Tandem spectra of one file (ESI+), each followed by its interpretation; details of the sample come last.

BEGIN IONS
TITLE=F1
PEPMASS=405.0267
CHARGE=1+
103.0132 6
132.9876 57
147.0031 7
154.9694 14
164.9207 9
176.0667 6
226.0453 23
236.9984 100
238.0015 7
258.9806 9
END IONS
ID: Candidate ion formulas, none certain: C12H14N4O8PS+, score 0.11. Eluted at 0.3 min.

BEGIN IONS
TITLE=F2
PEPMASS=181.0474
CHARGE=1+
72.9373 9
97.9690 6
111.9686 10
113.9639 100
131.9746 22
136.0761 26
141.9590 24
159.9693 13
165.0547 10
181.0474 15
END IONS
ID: Ion formula C7H10NaO4+; adduct and structure open. This ion alone may not settle the call. Much of the strong signal is not assigned to this ion. Eluted at 0.6 min.

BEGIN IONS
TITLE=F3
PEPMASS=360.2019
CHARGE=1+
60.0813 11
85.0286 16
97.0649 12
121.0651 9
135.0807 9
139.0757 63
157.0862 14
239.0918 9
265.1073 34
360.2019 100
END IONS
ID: Likely formula C17H29NO7 ([M+H]+, ion C17H30NO7+). Likely class: Fatty Acyls. Confidence 0.88. Eluted at 2.3 min.
Fragment ions: 360.2019 C17H30NO7+ precursor | 265.1073 C14H17O5+ loss of C3H13NO2 | 157.0862 C8H13O3+ | 139.0757 C8H11O2+ | 135.0807 C9H11O+ | 121.0651 C8H9O+ | 97.0649 C6H9O+ | 85.0286 C4H5O2+ | 60.0813 C3H10N+

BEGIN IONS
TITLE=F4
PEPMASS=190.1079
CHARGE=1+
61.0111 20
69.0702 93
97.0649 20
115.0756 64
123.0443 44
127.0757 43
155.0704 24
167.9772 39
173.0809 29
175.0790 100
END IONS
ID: Tentative composition C8H16NO4+. Confidence 0.55. Eluted at 2.0 min.
Fragment ions: 173.0809 C8H13O4+ loss of NH3 | 155.0704 C8H11O3+ loss of H2O + NH3 | 127.0757 C7H11O2+ loss of CH5NO2 | 123.0443 C7H7O2+ loss of CH9NO2 | 115.0756 C6H11O2+ loss of C2H5NO2 | 97.0649 C6H9O+ loss of C2H7NO3 | 69.0702 C5H9+ loss of C3H7NO4

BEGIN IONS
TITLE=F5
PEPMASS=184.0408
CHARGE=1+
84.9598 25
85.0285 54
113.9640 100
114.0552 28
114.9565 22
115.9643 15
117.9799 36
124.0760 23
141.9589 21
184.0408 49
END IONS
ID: Fragments with one fitting formula: 85.0285 C4H5O2+. Eluted at 0.6 min.

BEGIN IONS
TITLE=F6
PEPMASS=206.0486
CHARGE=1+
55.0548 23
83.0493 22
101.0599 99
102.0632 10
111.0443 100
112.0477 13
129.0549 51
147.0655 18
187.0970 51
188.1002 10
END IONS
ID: Fragments with one fitting formula: 147.0655 C6H11O4+, 129.0549 C6H9O3+, 111.0443 C6H7O2+, 101.0599 C5H9O2+, 83.0493 C5H7O+, 55.0548 C4H7+. Eluted at 2.2 min.

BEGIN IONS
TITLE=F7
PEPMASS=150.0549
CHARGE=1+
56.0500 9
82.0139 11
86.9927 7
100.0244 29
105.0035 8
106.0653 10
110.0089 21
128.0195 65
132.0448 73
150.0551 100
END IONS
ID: Tentative composition C8H8NO2+. Eluted at 0.7 min.

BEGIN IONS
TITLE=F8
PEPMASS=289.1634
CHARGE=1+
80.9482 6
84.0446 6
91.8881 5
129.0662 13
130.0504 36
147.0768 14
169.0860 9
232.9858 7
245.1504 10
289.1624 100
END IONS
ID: Fragments with one fitting formula: 129.0662 C5H9N2O2+, 84.0446 C4H6NO+. Possible markers: 84.0446 (glutamate or glutamine fragment). Eluted at 2.3 min.

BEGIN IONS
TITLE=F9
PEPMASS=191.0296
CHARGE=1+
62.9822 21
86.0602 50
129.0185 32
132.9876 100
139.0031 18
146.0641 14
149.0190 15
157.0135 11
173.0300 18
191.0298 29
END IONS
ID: Mass differences fit C2H2O to 149.0190. Eluted at 0.4 min.

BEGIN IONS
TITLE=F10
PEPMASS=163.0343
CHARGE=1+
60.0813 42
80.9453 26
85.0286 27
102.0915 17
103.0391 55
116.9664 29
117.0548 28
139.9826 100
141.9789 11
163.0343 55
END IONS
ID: Fragments with one fitting formula: 85.0286 C4H5O2+. Possible markers: 85.0286 (the acylcarnitine marker). Eluted at 0.7 min.

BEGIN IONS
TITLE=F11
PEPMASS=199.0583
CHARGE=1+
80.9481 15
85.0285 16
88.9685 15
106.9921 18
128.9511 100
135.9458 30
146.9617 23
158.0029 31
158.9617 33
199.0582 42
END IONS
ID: Reads as inorganic or metal-containing ion. Confidence 0.80. Eluted at 0.7 min.

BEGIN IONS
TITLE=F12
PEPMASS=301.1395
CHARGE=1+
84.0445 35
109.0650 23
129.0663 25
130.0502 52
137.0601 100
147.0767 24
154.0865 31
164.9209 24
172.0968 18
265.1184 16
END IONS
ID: Likely formula C13H20N2O6 ([M+H]+, ion C13H21N2O6+). Likely class: Carboxylic acids and derivatives. Confidence 0.89. Eluted at 1.5 min.
Fragment ions: 265.1184 C13H17N2O4+ loss of 2 H2O | 172.0968 C8H14NO3+ loss of C5H7NO3 | 154.0865 C8H12NO2+ loss of C5H9NO4 | 147.0767 C5H11N2O3+ loss of C8H10O3 | 137.0601 C8H9O2+ loss of C5H12N2O4 | 130.0502 C5H8NO3+ loss of C8H13NO3 | 129.0663 C5H9N2O2+ loss of C8H12O4 | 109.0650 C7H9O+ loss of C6H12N2O5 | 84.0445 C4H6NO+

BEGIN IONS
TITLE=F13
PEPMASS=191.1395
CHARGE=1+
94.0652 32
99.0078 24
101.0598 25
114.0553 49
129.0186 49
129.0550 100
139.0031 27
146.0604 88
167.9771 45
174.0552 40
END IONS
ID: Fragments with one fitting formula: 101.0598 C5H9O2+. Eluted at 0.6 min.

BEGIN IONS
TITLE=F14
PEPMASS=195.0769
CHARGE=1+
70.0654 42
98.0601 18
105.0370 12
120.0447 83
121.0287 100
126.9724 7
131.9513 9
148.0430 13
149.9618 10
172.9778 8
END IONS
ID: [M+H]+ of C9H10N2O3, probably 4-Aminohippuric acid, Nc1ccc(C(=O)NCC(=O)O)cc1. Likely class: Benzene and substituted derivatives. Confidence 0.83. Eluted at 0.8 min.
Structure candidates for C9H10N2O3 [M+H]+, most likely first: 4-Aminohippuric acid, Nc1ccc(C(=O)NCC(=O)O)cc1, p=0.83 | not listed, p=0.17
Fragment ions: 121.0287 C7H5O2+ loss of C2H6N2O | 120.0447 C7H6NO+ from *C(=O)c1ccc(N)cc1 | 98.0601 C5H8NO+ loss of C4H3NO2 | 70.0654 C4H8N+ loss of C5H3NO3

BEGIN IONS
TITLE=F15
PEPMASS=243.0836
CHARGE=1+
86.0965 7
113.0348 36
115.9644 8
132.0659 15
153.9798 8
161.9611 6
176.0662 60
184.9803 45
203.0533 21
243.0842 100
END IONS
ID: Fragments with one fitting formula: 113.0348 C4H5N2O2+. Eluted at 0.4 min.

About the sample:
Organism: Homo sapiens
Instrument: Q Exactive
Study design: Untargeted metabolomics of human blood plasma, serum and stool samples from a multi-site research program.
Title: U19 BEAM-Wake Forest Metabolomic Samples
